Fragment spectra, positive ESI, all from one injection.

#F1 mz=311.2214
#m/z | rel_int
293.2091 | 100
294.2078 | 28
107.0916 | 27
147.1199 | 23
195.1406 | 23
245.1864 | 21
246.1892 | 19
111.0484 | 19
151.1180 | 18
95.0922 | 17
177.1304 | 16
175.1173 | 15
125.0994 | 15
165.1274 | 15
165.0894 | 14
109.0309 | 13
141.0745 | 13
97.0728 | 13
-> The ion is C18H31O4+. Much of the strong signal is not assigned to this ion. tR 5.6 min.

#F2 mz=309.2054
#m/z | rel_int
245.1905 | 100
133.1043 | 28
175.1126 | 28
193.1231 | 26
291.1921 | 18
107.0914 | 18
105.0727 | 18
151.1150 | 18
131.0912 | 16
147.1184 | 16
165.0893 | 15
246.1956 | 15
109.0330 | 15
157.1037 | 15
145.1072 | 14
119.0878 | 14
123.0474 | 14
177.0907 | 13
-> The ion is C18H29O4+. A better scan would help confirm this. tR 5.5 min.

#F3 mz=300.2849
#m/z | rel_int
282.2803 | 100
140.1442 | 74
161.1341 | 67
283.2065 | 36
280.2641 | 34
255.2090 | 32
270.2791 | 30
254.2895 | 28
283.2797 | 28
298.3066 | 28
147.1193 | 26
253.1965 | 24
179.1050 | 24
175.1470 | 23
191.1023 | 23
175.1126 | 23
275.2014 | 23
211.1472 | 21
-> Unknown. tR 5.5 min.

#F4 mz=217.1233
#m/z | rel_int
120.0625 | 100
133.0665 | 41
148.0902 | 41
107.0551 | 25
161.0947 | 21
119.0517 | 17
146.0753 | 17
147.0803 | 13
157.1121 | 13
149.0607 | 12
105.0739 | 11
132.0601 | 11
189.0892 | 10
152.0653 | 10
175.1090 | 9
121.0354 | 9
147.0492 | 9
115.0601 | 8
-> Best ion formula, uncertain: C14H17O2+. A better scan would help confirm this. Much of the strong signal is not assigned to this ion. tR 5.3 min.

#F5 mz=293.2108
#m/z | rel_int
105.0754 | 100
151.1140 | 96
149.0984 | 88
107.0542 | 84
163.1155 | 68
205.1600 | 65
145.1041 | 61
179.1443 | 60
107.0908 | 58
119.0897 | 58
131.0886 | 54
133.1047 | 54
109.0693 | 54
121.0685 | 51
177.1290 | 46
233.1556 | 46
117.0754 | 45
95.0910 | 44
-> The ion is C18H29O3+. Much of the strong signal is not assigned to this ion. tR 5.3 min.

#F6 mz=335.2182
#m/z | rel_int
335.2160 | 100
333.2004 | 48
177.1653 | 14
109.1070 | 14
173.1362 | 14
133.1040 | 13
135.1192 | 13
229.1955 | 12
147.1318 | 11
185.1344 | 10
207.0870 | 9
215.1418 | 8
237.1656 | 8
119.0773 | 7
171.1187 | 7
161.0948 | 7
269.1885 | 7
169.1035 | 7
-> Low-mass fragments fit 171.1187 C13H15+. tR 5.3 min.

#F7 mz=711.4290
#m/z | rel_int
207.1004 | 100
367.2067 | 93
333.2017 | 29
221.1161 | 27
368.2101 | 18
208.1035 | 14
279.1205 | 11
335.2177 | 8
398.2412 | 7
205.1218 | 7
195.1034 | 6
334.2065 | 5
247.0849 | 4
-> Best ion formula, uncertain: C36H64NaO12+. tR 5.3 min.
Peak formulas, by exact mass: m/z 195.1034 C11H15O3+; m/z 205.1218 C11H18NaO2+; m/z 207.1004 C10H16NaO3+; m/z 221.1161 C11H18NaO3+; m/z 279.1205 C13H20NaO5+

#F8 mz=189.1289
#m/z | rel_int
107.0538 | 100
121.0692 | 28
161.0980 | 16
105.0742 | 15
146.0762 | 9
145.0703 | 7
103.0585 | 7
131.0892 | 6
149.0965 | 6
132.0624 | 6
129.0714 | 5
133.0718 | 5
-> Losses from the precursor: C2H4 to 161.0980. Low-mass fragments fit 129.0714 C10H9+. tR 5.3 min.

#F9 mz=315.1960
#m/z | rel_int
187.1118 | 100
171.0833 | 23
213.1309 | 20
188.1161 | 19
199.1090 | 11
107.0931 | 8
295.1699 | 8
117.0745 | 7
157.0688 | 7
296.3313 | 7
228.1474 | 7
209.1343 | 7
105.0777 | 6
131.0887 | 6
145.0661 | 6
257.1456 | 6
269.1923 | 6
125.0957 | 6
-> Likely CC(C)c1ccc2c(c1)C(=O)CC1C(C)(C(=O)O)CCCC21C or a close isomer (C20H26O3, [M+H]+). Likely class: Prenol lipids. tR 5.9 min.
Candidates for C20H26O3 [M+H]+, with the chance of each: CC(C)c1ccc2c(c1)C(=O)CC1C(C)(C(=O)O)CCCC21C 0.43; other 0.57
Peak formulas, by exact mass: m/z 125.0957 C8H13O+; m/z 145.0661 C10H9O+; m/z 187.1118 C13H15O+; m/z 209.1343 C16H17+; m/z 269.1923 C19H25O+

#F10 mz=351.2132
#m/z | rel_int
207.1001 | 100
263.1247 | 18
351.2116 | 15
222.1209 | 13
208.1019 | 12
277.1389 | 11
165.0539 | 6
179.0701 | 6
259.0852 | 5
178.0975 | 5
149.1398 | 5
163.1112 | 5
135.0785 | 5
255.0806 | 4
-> Ion C18H32NaO5+, likely [M+Na]+ of C18H32O5; structure open. A better scan would help confirm this. tR 5.2 min.
Peak formulas, by exact mass: m/z 135.0785 C7H12NaO+; m/z 163.1112 C9H16NaO+; m/z 165.0539 C7H10NaO3+; m/z 179.0701 C10H11O3+; m/z 207.1001 C10H16NaO3+

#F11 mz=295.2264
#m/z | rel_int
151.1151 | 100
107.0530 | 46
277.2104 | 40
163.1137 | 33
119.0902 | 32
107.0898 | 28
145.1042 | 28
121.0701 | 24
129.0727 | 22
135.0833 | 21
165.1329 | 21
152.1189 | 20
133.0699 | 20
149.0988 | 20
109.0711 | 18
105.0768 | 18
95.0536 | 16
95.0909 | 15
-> The ion is C18H31O3+. A better scan would help confirm this. Much of the strong signal is not assigned to this ion. tR 5.1 min.

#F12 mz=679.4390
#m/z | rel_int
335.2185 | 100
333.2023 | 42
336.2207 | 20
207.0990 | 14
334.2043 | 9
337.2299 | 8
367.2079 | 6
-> Best ion formula, uncertain: C36H64NaO10+. A better scan would help confirm this. tR 5.3 min.

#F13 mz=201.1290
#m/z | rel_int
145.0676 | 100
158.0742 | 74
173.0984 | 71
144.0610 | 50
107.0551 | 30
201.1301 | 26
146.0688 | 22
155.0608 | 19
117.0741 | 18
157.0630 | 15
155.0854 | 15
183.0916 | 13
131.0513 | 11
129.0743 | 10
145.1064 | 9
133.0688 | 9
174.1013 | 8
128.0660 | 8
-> Losses from the precursor: C2H4 to 173.0984, C4H8 to 145.0676. tR 5.0 min.

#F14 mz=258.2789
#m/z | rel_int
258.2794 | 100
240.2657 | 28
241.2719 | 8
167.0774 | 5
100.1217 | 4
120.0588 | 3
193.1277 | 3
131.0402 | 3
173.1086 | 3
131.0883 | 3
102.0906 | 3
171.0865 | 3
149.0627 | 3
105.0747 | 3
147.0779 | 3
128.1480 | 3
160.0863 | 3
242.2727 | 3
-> Best ion formula, uncertain: C16H36NO+. A better scan would help confirm this. tR 5.9 min.

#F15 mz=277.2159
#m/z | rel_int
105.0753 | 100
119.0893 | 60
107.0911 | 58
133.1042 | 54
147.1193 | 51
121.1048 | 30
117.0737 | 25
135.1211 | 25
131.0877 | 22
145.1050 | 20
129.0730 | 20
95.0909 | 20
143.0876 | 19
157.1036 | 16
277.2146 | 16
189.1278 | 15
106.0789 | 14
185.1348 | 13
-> The ion is C18H29O2+. A better scan would help confirm this. Much of the strong signal is not assigned to this ion. tR 5.3 min.

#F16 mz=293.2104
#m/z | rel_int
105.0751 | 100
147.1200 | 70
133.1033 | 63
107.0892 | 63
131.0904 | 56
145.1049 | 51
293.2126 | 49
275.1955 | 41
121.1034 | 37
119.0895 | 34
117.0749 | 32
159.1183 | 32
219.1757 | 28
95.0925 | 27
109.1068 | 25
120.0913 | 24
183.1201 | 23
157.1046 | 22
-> The ion is C18H29O3+. Much of the strong signal is not assigned to this ion. tR 5.9 min.

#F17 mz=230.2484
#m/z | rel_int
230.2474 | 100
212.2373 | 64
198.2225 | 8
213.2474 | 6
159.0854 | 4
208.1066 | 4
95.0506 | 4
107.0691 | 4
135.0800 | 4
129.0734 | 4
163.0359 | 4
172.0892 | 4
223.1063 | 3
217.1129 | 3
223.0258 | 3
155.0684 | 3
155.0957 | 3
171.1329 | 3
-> Best ion formula, uncertain: C14H32NO+. tR 5.2 min.
Candidates for C14H31NO [M+H]+, with the chance of each: 12-(dimethylamino)dodecan-6-ol, CCCCCC(O)CCCCCCN(C)C 0.12; 12-(dimethylamino)dodecan-2-ol, CC(O)CCCCCCCCCCN(C)C 0.05; 14-aminotetradecan-1-ol, NCCCCCCCCCCCCCCO 0.04; 1-(dimethylamino)dodecan-2-ol, CCCCCCCCCCC(O)CN(C)C 0.03; other 0.76
Peak formulas, by exact mass: m/z 198.2225 C13H28N+; m/z 212.2373 C14H30N+; m/z 230.2474 C14H32NO+ (precursor)

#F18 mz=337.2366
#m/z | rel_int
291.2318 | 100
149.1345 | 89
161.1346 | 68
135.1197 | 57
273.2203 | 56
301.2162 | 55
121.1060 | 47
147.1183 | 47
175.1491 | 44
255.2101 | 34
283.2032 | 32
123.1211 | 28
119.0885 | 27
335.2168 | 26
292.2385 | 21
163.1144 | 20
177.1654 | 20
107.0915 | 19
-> The ion is C20H33O4+. A better scan would help confirm this. tR 5.5 min.

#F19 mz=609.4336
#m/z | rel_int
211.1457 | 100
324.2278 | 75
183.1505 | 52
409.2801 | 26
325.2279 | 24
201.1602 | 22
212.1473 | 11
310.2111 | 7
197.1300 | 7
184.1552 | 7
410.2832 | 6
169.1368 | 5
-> Ion C31H57N6O6+, likely [M+H]+ of C31H56N6O6; structure open. tR 5.9 min.
Candidates for C31H56N6O6 [M+H]+, with the chance of each: CCC(C)C(NC(=O)C1CCCN1)C(=O)NC(CC(C)C)C(=O)NC(C)(C)C(=O)N1CCCC1C(=O)NC(CO)C(C)C 0.13; other 0.87
Peak formulas, by exact mass: m/z 183.1505 C10H19N2O+; m/z 197.1300 C10H17N2O2+; m/z 201.1602 C10H21N2O2+; m/z 211.1457 C11H19N2O2+; m/z 310.2111 C11H28N5O5+; m/z 409.2801 C16H37N6O6+

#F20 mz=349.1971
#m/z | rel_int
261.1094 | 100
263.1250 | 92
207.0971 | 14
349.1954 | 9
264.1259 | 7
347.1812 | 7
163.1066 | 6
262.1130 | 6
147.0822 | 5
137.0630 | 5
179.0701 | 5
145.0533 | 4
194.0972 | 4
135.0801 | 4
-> Best ion formula, uncertain: C18H30NaO5+. Another ion of the same compound would help confirm this. tR 5.3 min.
Peak formulas, by exact mass: m/z 135.0801 C9H11O+; m/z 147.0822 C10H11O+; m/z 179.0701 C10H11O3+; m/z 261.1094 C13H18NaO4+; m/z 263.1250 C13H20NaO4+

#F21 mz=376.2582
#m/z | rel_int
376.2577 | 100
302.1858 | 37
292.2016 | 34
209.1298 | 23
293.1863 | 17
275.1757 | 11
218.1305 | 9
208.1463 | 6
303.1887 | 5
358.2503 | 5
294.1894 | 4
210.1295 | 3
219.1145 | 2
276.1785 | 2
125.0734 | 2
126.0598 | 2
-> Formula candidates: C21H34N3O3+ (score 0.87, explains 77%). The first would be C21H33N3O3 as [M+H]+. Under C21H34N3O3+: assigned ions: 358.2503 C21H32N3O2+, 302.1858 C17H24N3O2+, 293.1863 C16H25N2O3+, 292.2016 C16H26N3O2+, 275.1757 C16H23N2O2+, 219.1145 C12H15N2O2+, 218.1305 C12H16N3O+, 209.1298 C11H17N2O2+, 208.1463 C11H18N3O+. Losses from the precursor: H2O to 358.2503. tR 5.2 min.

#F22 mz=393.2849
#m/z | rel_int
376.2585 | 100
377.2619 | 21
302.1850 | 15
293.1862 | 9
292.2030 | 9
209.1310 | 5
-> The ion is C21H37N4O3+. tR 5.2 min.

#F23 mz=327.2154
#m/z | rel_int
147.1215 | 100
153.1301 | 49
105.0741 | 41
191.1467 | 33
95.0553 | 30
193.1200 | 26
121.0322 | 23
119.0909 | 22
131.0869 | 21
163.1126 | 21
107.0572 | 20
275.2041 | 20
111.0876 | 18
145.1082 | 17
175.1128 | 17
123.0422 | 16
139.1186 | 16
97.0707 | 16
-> Best ion formula, uncertain: C18H31O5+. A better scan would help confirm this. Much of the strong signal is not assigned to this ion. tR 5.4 min.

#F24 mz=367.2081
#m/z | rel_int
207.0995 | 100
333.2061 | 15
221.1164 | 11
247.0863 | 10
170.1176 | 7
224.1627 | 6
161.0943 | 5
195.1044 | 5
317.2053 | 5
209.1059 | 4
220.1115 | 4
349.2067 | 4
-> Best ion formula, uncertain: C18H32NaO6+. A better scan would help confirm this. tR 5.3 min.
Peak formulas, by exact mass: m/z 161.0943 C9H14NaO+; m/z 207.0995 C10H16NaO3+; m/z 221.1164 C11H18NaO3+

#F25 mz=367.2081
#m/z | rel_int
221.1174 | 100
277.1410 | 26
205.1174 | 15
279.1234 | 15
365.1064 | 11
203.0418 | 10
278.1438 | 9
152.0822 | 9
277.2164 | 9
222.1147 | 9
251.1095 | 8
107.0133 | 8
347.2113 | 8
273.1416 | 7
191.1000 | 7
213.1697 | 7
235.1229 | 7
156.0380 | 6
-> Best ion formula, uncertain: C18H32NaO6+. tR 5.9 min.
Peak formulas, by exact mass: m/z 221.1174 C11H18NaO3+; m/z 277.1410 C14H22NaO4+; m/z 279.1234 C13H20NaO5+

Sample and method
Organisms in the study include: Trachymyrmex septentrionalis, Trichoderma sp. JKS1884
MS platform: maXis
Extract: dichloromethane:methanol 2:1
Treatment: Trichoderma sp. JKS1884
Time: day 4
Material: fungus garden
Project: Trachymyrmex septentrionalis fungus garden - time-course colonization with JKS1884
